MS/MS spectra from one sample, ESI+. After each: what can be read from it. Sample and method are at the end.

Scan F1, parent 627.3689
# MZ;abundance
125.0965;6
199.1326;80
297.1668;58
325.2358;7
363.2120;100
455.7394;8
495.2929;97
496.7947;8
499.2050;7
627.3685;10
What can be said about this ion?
Fragments with one fitting formula: 125.0965 C8H13O+. Candidate ion formulas, none certain: C31H56NaO11+ (70% of fragment height). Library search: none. Elutes at 10.5 min.

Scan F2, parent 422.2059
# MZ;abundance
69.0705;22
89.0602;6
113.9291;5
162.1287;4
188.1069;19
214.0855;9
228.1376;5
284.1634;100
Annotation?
Ion formula probably C24H28N3O4+. Estimated probability 0.71. Elutes at 10.4 min.
Fragment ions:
- 284.1634 C18H22NO2+ (C6H6N2O2 lost)
- 228.1376 C15H18NO+ (C9H10N2O3 lost)
- 214.0855 C13H12NO2+
- 188.1069 C12H14NO+
- 69.0705 C5H9+

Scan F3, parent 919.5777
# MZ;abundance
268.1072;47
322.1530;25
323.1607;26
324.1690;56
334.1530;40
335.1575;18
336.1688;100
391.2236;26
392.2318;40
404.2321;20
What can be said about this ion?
Likely formula C29H37N3O2 ([2M+H]+, ion C58H75N6O4+). This ion alone may not settle the call. Estimated probability 0.86. Elutes at 10.2 min.
Fragment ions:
- 404.2321 C25H30N3O2+
- 392.2318 C24H30N3O2+
- 391.2236 C22H27N6O+
- 323.1607 C17H19N6O+
- 268.1072 C15H14N3O2+

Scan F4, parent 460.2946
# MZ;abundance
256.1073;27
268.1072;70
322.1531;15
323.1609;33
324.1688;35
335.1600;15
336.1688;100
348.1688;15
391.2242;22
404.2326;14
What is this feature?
Tentatively Dehydroechinulin, C=CC(C)(C)c1[nH]c2c(CC=C(C)C)cc(CC=C(C)C)cc2c1C=C1NC(=O)C(C)NC1=O or a related isomer (C29H37N3O2, [M+H]+). Estimated probability 0.50. Elutes at 10.1 min.
Fragment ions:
- 404.2326 C25H30N3O2+ (C4H8 lost)
- 391.2242 C24H29N3O2+•
- 348.1688 C21H22N3O2+ (C8H16 lost)
- 336.1688 C20H22N3O2+ (C9H16 lost)
- 324.1688 C19H22N3O2+ (C10H16 lost)
- 323.1609 C19H21N3O2+•
- 322.1531 C19H20N3O2+ (C10H18 lost)
- 268.1072 C15H14N3O2+ (C14H24 lost)
- 256.1073 C14H14N3O2+
Ranked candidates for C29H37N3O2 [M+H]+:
- Dehydroechinulin, C=CC(C)(C)c1[nH]c2c(CC=C(C)C)cc(CC=C(C)C)cc2c1C=C1NC(=O)C(C)NC1=O (0.15)
- Cristatin A, C=CC(C)(C)c1[nH]c2c(CC=C(C)C)c(CC=C(C)C)ccc2c1C=C1NC(=O)C(C)NC1=O (0.09)
- Dehydrovariecolorin L, C=CC(C)(C)c1[nH]c2ccc(CC=C(C)C)c(CC=C(C)C)c2c1C=C1NC(=O)C(C)NC1=O (0.08)
- none of these (0.68)

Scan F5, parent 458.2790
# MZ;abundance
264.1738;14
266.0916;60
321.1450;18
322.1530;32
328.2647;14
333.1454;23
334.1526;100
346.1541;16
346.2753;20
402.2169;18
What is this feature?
Likely formula C29H35N3O2 ([M+H]+, ion C29H36N3O2+). Class: Indoles and derivatives. Estimated probability 0.97. Elutes at 10.4 min.
Fragment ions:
- 402.2169 C25H28N3O2+ (C4H8 lost)
- 346.1541 C21H20N3O2+ (C8H16 lost)
- 333.1454 C20H19N3O2+•
- 322.1530 C19H20N3O2+ (C10H16 lost)
- 266.0916 C15H12N3O2+ (C14H24 lost)
- 264.1738 C19H22N+ (C10H14N2O2 lost)
Ranked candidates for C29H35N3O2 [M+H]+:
- C=CC(C)(C)c1[nH]c2c(CC=C(C)C)cc(CC=C(C)C)cc2c1C=c1nc(O)c(=C)[nH]c1=O (0.09)
- C=CC(C)(C)c1[nH]c2ccc(CC=C(C)C)c(CC=C(C)C)c2c1C=c1nc(O)c(=C)[nH]c1=O (0.03)
- none of these (0.88)

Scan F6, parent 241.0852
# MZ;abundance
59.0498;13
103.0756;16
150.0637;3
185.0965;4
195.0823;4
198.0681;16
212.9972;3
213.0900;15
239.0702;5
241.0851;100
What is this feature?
Composition C15H13O3+; not identified further. Estimated probability 1.00. Elutes at 10.2 min.
Fragment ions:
- 241.0851 C15H13O3+ (precursor)
- 213.0900 C14H13O2+ (CO lost)
- 198.0681 C13H10O2+•
- 185.0965 C13H13O+ (C2O2 lost)
- 59.0498 C3H7O+ (C12H6O2 lost)

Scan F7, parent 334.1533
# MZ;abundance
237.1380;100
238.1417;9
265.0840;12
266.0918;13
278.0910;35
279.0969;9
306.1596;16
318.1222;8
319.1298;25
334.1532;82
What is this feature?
Losses from the precursor: CO to 306.1596, C4H8 to 278.0910, C5H8 to 266.0918. Candidate ion formulas, none certain: C20H20N3O2+ (90% of fragment height). If right, neutral C20H19N3O2, [M+H]+. If C20H20N3O2+: peaks explained: 318.1222 C19H16N3O2+, 306.1596 C19H20N3O+, 278.0910 C16H12N3O2+, 266.0918 C15H12N3O2+, 237.1380 C16H17N2+. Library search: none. Elutes at 10.2 min.

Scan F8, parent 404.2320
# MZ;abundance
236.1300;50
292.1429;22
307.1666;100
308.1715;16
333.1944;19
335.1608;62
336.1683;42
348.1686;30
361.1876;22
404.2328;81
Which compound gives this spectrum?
Likely formula C25H29N3O2 ([M+H]+, ion C25H30N3O2+). A better scan would help confirm this. Estimated probability 0.89. Elutes at 10.2 min.
Fragment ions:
- 404.2328 C25H30N3O2+ (precursor)
- 348.1686 C21H22N3O2+ (C4H8 lost)
- 335.1608 C20H21N3O2+•
- 333.1944 C22H25N2O+ (C3H5NO lost)
- 307.1666 C19H21N3O+•
- 292.1429 C18H18N3O+ (C7H12O lost)
- 236.1300 C16H16N2+•

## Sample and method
Listed for the study as a whole: Bacteria, Fungi
MS platform: Q Exactive Plus
Study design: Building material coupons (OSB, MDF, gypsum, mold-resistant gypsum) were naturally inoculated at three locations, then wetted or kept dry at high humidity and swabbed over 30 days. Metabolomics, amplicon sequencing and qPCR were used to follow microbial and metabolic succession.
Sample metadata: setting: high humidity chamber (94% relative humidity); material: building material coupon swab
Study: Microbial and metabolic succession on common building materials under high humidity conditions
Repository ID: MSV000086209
